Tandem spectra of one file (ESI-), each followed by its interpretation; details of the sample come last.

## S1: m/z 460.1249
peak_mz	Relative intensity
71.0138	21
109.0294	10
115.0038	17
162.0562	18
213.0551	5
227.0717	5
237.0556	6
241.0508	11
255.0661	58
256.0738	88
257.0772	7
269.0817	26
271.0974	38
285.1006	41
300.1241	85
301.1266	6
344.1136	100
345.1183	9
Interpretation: Ion C22H22NO10-, likely [M-H]- of C22H23NO10; structure open. CE 27.5.
Peak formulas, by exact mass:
300.1241 C17H18NO4- (C5H4O6 lost)
285.1006 C16H15NO4-•
271.0974 C16H15O4- (C6H7NO6 lost)
269.0817 C16H13O4- (C6H9NO6 lost)
256.0738 C15H12O4-•
255.0661 C15H11O4-
241.0508 C14H9O4-
237.0556 C15H9O3-
227.0717 C14H11O3-
162.0562 C9H8NO2-
115.0038 C4H3O4-
109.0294 C6H5O2-
71.0138 C3H3O2-

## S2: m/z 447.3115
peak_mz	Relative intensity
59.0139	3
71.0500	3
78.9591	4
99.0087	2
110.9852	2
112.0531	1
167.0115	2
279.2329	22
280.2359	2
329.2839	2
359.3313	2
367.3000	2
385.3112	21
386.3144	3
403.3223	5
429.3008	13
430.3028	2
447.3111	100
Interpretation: Ion C27H43O5-, likely [M-H]- of C27H44O5; structure open. CE 27.5.
Peak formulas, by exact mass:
447.3111 C27H43O5- precursor
429.3008 C27H41O4- (H2O lost)
403.3223 C26H43O3- (CO2 lost)
385.3112 C26H41O2- (CH2O3 lost)
279.2329 C18H31O2- (C9H12O3 lost)
99.0087 C4H3O3-
71.0500 C4H7O-
59.0139 C2H3O2-
Structure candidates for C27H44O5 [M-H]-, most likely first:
7beta,12alpha-Dihydroxy-3-oxo-5beta-cholestan-26-oic acid, CC(CCCC(C)C1CCC2C3C(O)CC4CC(=O)CCC4(C)C3CC(O)C12C)C(=O)O: 0.16
3alpha,12alpha-Dihydroxy-7-oxo-5beta-cholestan-26-oic acid, CC(CCCC(C)C1CCC2C3C(=O)CC4CC(O)CCC4(C)C3CC(O)C12C)C(=O)O: 0.07
something else: 0.77

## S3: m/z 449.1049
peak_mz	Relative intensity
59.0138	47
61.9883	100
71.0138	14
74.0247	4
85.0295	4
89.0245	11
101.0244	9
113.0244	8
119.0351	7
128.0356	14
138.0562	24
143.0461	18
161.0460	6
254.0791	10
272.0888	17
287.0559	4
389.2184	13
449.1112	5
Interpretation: Low-mass fragments fit 161.0460 C6H9O5-, 143.0461 C5H7N2O3-, 138.0562 C7H8NO2-, 128.0356 C5H6NO3-, 119.0351 C4H7O4-, 113.0244 C5H5O3-, 101.0244 C4H5O3-, 89.0245 C3H5O3-, 71.0138 C3H3O2-, 59.0138 C2H3O2-. Formula: undetermined. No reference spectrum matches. CE 27.5.

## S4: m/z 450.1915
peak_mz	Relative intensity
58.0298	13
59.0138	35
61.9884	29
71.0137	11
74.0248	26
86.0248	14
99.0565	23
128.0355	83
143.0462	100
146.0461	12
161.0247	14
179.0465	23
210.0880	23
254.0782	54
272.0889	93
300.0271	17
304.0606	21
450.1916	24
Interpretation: Ranked ion formulas (unconfirmed): C18H32N3O8S- (84% of fragment height). If C18H32N3O8S-: fragment formulas: 272.0889 C10H14N3O6-, 254.0782 C10H12N3O5-, 210.0880 C9H12N3O3-, 179.0465 C8H7N2O3-, 161.0247 C9H5O3-, 146.0461 C5H8NO4-, 143.0462 C5H7N2O3-, 128.0355 C5H6NO3-, 99.0565 C4H7N2O-, 86.0248 C3H4NO2-, 74.0248 C2H4NO2-, 71.0137 C3H3O2-, 59.0138 C2H3O2-, 58.0298 C2H4NO-. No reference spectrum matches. CE 27.5.

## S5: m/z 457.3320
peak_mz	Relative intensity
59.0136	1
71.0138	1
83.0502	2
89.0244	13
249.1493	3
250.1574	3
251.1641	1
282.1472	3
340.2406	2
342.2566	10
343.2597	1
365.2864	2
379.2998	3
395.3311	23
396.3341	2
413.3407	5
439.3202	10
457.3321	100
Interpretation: Ion formula C29H45O4-; adduct and structure open. CE 27.5.

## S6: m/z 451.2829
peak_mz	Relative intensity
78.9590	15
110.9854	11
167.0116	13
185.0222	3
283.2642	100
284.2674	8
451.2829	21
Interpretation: Likely CCCCCCCCCCCCCCCCCC(=O)OCC(O)COP(=O)(O)OC or a close isomer (C22H45O7P, [M-H]-). CE 27.5.
Peak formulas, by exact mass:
451.2829 C22H44O7P- precursor
283.2642 C18H35O2- (C4H9O5P lost)
167.0116 C4H8O5P-
110.9854 CH4O4P-
78.9590 O3P-
Structure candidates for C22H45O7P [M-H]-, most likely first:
CCCCCCCCCCCCCCCCCC(=O)OCC(O)COP(=O)(O)OC: 0.72
CCCCCCCCCCCCCCCCCC(=O)OC(CO)COP(=O)(O)OC (in silico): 0.03
something else: 0.25

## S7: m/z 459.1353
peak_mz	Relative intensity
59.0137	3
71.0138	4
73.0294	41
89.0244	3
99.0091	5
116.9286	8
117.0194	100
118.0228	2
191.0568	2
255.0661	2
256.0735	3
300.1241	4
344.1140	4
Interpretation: Tentative composition C16H27O15-. CE 27.5.
Peak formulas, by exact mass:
117.0194 C4H5O4-
99.0091 C4H3O3-
73.0294 C3H5O2-

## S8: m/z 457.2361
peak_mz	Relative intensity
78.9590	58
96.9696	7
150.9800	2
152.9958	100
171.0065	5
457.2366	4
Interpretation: Tentatively the lipid LPA 20:4 (C23H39O7P, [M-H]-). CE 27.5.
Peak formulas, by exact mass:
457.2366 C23H38O7P- precursor
171.0065 C3H8O6P-
152.9958 C3H6O5P-
96.9696 H2O4P-
78.9590 O3P-

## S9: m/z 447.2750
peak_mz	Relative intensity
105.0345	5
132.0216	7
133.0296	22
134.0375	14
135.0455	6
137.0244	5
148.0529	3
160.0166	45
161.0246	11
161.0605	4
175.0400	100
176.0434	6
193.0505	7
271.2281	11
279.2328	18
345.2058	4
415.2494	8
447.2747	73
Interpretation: Likely 16-feruloyloxypalmitic acid, COc1cc(C=CC(=O)OCCCCCCCCCCCCCCCC(=O)O)ccc1O or a close isomer (C26H40O6, [M-H]-). CE 27.5.
Peak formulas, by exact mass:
447.2747 C26H39O6- precursor
415.2494 C25H35O5- (CH4O lost)
279.2328 C18H31O2- (C8H8O4 lost)
271.2281 C16H31O3- (C10H8O3 lost)
193.0505 C10H9O4-
175.0400 C10H7O3-
161.0246 C9H5O3-
137.0244 C7H5O3-
135.0455 C8H7O2-
134.0375 C8H6O2-•
133.0296 C8H5O2-
105.0345 C7H5O-
Structure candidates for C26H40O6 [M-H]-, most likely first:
16-feruloyloxypalmitic acid, COc1cc(C=CC(=O)OCCCCCCCCCCCCCCCC(=O)O)ccc1O: 0.72
something else: 0.28

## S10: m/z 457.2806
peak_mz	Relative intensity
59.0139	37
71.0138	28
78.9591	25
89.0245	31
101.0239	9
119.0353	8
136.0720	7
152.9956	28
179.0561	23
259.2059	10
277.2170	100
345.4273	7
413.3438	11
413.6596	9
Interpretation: Tentative composition C24H41O8-. CE 27.5.
Peak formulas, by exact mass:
277.2170 C18H29O2- (C6H12O6 lost)
179.0561 C6H11O6-
119.0353 C4H7O4-
101.0239 C4H5O3-
89.0245 C3H5O3-
71.0138 C3H3O2-
59.0139 C2H3O2-

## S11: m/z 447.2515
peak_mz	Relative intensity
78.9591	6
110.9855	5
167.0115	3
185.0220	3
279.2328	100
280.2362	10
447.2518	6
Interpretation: [M-H]- of C22H41O7P; a weak lead is CCCCCC=CCC=CCCCCCCCC(=O)OCC(O)COP(=O)(O)OC or something close to it. CE 27.5.
Peak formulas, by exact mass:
447.2518 C22H40O7P- precursor
279.2328 C18H31O2- (C4H9O5P lost)
110.9855 CH4O4P-
78.9591 O3P-
Structure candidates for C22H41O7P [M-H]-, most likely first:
CCCCCC=CCC=CCCCCCCCC(=O)OCC(O)COP(=O)(O)OC: 0.56
CCCCCC=CCC=CCCCCCCCC(=O)OC(CO)COP(=O)(O)OC (in silico): 0.06
something else: 0.38

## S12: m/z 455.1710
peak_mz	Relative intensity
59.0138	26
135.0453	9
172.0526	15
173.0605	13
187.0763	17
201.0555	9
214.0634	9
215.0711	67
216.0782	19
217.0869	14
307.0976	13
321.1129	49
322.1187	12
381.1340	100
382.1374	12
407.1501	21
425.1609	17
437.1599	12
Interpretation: Ion formula C25H27O8-; adduct and structure open. CE 27.5.

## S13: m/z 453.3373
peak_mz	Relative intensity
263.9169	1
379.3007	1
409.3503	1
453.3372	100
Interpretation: Ion formula C30H45O3-; adduct and structure open. CE 27.5.

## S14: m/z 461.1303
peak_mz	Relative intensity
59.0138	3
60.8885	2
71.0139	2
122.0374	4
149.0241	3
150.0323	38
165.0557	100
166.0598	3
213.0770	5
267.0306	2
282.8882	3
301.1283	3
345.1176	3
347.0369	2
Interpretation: Formula: undetermined. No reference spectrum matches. CE 27.5.

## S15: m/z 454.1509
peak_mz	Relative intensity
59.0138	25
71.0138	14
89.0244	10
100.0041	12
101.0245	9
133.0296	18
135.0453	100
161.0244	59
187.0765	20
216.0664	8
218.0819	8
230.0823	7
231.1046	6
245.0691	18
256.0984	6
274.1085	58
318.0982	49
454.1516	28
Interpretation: Tentative composition C24H24NO8-. CE 27.5.
Peak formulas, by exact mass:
454.1516 C24H24NO8- precursor
318.0982 C16H16NO6- (C8H8O2 lost)
274.1085 C15H16NO4- (C9H8O4 lost)
256.0984 C15H14NO3- (C9H10O5 lost)
245.0691 C13H11NO4-•
230.0823 C13H12NO3-
218.0819 C12H12NO3-
216.0664 C12H10NO3-
187.0765 C12H11O2-
161.0244 C9H5O3-
135.0453 C8H7O2-
133.0296 C8H5O2-
101.0245 C4H5O3-
100.0041 C3H2NO3-
89.0244 C3H5O3-
71.0138 C3H3O2-
59.0138 C2H3O2-

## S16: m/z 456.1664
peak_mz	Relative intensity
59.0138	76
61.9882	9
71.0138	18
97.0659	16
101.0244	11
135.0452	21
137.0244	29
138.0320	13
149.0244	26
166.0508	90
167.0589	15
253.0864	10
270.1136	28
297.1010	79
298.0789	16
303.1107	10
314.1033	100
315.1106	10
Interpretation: Tentative composition C24H26NO8-. CE 27.5.
Peak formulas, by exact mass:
314.1033 C17H16NO5- (C7H10O3 lost)
297.1010 C17H15NO4-•
270.1136 C16H16NO3- (C8H10O5 lost)
167.0589 C8H9NO3-•
166.0508 C8H8NO3-
149.0244 C8H5O3-
138.0320 C7H6O3-•
137.0244 C7H5O3-
135.0452 C8H7O2-
101.0244 C4H5O3-
97.0659 C6H9O-
71.0138 C3H3O2-
59.0138 C2H3O2-

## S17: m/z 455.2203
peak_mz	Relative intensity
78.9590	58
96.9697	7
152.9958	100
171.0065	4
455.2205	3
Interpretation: Tentatively the lipid LPA 20:5 (C23H37O7P, [M-H]-). CE 27.5.
Peak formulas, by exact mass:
455.2205 C23H36O7P- precursor
171.0065 C3H8O6P-
152.9958 C3H6O5P-
96.9697 H2O4P-
78.9590 O3P-

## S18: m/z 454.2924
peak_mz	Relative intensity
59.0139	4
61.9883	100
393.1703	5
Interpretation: Ranked ion formulas (unconfirmed): C23H40N3O6- (75% of fragment height). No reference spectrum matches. CE 27.5.

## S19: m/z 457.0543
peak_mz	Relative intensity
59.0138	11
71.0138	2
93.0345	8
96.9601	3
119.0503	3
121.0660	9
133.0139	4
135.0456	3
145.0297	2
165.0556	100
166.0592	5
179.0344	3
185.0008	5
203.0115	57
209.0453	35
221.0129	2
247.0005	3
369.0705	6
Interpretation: Low-mass fragments fit 121.0660 C8H9O-, 93.0345 C6H5O-, 59.0138 C2H3O2-. Ranked ion formulas (unconfirmed): C12H19N4O11P2- (90% of fragment height). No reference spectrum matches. CE 27.5.

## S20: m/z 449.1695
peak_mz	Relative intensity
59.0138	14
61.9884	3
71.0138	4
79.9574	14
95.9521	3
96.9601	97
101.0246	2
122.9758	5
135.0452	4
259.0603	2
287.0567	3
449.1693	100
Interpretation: Tentative composition C16H33O12S-. CE 27.5.
Peak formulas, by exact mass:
449.1693 C16H33O12S- precursor
122.9758 C2H3O4S-
96.9601 HO4S-
71.0138 C3H3O2-
59.0138 C2H3O2-
Structure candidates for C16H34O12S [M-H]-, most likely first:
O=S(=O)(O)OCCOCCOCCOCCOCCOCCOCCOCCO: 0.44
something else: 0.56

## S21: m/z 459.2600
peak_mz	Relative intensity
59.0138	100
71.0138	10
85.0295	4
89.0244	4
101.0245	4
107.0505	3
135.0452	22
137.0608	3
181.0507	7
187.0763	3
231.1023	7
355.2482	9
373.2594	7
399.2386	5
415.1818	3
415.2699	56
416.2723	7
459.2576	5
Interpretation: Ion C23H39O9-, likely [M-H]- of C23H40O9; structure open. CE 27.5.
Peak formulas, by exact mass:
459.2576 C23H39O9- precursor
415.2699 C22H39O7- (CO2 lost)
399.2386 C21H35O7- (C2H4O2 lost)
373.2594 C20H37O6- (C3H2O3 lost)
231.1023 C14H15O3-
181.0507 C9H9O4-
135.0452 C8H7O2-
101.0245 C4H5O3-
85.0295 C4H5O2-
71.0138 C3H3O2-
59.0138 C2H3O2-

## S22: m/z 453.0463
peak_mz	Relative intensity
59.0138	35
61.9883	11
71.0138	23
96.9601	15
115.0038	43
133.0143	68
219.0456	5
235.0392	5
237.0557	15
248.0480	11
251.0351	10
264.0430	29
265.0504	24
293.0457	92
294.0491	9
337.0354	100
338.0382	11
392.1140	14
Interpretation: Low-mass fragments fit 115.0038 C4H3O4-, 71.0138 C3H3O2-, 59.0138 C2H3O2-. Formula: undetermined. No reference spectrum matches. CE 27.5.

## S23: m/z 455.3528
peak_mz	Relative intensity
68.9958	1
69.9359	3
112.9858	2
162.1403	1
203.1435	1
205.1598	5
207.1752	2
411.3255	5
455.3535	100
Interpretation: Tentative composition C30H47O3-. CE 27.5.

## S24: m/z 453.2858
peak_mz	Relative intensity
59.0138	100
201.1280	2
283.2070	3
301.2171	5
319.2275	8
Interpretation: Tentative composition C25H41O7-. CE 27.5.
Peak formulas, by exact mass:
301.2171 C20H29O2- (C5H12O5 lost)
59.0138 C2H3O2-

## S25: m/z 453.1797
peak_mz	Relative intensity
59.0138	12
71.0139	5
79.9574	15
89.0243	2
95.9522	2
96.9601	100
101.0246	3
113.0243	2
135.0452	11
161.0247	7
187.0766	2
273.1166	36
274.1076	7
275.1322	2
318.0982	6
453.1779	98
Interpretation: Neutral losses: C6H12O6 to 273.1166. Low-mass fragments fit 59.0138 C2H3O2-. Formula: undetermined. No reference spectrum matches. CE 27.5.

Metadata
Organism listed for the study: Adiantum capillus-veneris
Instrument: Q Exactive
Data set: Reference metabolome of Adiantum capillus-veneris, several tissues, redundant spectra removed
